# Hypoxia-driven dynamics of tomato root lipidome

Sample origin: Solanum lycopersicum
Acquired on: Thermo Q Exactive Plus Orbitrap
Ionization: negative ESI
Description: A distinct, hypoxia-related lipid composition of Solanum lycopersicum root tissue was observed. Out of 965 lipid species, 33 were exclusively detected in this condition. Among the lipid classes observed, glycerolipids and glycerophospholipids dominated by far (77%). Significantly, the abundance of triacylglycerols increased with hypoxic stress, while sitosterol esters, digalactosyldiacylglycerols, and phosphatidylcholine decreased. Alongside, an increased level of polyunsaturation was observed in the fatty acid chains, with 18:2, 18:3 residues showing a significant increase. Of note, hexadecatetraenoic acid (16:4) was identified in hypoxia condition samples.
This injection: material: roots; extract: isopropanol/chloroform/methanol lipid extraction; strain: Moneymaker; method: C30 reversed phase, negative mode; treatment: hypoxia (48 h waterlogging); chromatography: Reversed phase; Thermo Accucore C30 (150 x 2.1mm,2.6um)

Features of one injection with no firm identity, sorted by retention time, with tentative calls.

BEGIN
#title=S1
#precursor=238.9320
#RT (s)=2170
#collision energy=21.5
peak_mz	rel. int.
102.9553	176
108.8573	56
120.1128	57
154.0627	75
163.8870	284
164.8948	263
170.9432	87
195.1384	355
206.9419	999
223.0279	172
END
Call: Likely inorganic or metal-containing ion. (p = 0.80)

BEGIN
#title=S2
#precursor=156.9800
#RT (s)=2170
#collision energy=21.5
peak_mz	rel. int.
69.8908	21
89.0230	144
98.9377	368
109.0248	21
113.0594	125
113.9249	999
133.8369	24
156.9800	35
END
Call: Likely inorganic or metal-containing ion. (p = 0.80)

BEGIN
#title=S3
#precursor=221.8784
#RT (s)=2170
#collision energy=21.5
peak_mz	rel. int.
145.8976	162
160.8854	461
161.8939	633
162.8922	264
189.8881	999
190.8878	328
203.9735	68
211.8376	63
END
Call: Likely inorganic or metal-containing ion. (p = 0.80)

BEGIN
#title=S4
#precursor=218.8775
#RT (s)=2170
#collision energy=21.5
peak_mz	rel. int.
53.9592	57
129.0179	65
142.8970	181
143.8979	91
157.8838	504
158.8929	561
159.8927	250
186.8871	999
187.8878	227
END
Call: Likely inorganic or metal-containing ion. (p = 0.80)

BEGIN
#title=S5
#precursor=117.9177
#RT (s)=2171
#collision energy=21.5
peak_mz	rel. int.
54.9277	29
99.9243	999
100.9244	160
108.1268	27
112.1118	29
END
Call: Likely inorganic or metal-containing ion. This scan alone may not settle the call. (p = 0.78) The spectrum may be mixed.

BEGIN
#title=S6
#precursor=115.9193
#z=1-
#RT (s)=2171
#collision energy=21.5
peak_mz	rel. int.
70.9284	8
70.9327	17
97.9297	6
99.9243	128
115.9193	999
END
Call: Likely inorganic or metal-containing ion. This scan alone may not settle the call. (p = 0.78)

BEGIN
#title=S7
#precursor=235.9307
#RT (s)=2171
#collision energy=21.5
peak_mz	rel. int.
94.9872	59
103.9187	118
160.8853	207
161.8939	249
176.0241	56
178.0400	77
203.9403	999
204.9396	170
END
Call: Likely inorganic or metal-containing ion. (p = 0.80) The spectrum may be mixed.

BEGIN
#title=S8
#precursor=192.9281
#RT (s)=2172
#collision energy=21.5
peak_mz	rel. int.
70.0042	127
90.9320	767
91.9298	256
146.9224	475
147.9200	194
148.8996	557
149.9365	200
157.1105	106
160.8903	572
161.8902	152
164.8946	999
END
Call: Likely inorganic or metal-containing ion. (p = 0.80) The spectrum may be mixed.

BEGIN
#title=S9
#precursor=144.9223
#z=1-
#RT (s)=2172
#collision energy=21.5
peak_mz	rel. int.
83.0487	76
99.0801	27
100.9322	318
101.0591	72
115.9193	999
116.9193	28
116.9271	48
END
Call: Likely inorganic or metal-containing ion. (p = 0.80)

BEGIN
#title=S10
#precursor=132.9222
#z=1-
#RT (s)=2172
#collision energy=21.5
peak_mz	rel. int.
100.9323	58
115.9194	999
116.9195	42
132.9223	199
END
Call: Likely inorganic or metal-containing ion. This scan alone may not settle the call. (p = 0.78)

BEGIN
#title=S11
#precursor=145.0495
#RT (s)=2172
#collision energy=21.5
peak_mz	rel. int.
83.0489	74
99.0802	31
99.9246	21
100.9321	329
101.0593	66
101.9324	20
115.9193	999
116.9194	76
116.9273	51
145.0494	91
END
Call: Likely inorganic or metal-containing ion. (p = 0.80) The spectrum may be mixed.

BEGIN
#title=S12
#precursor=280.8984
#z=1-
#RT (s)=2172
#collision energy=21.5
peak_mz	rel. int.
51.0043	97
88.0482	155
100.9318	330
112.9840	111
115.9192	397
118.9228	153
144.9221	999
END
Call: Likely inorganic or metal-containing ion. (p = 0.80)

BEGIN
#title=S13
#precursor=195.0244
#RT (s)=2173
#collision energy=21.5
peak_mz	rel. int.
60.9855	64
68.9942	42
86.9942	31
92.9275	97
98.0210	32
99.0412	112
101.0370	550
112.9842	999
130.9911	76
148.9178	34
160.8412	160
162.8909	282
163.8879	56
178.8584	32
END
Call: Likely inorganic or metal-containing ion. (p = 0.80)

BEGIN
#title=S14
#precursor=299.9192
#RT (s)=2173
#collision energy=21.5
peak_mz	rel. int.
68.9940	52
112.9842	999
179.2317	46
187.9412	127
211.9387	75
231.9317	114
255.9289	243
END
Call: Likely inorganic or metal-containing ion. (p = 0.80)

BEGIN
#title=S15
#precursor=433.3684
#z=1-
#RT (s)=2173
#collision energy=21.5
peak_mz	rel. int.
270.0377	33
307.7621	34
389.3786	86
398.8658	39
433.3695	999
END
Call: Ion formula probably C28H49O3-.
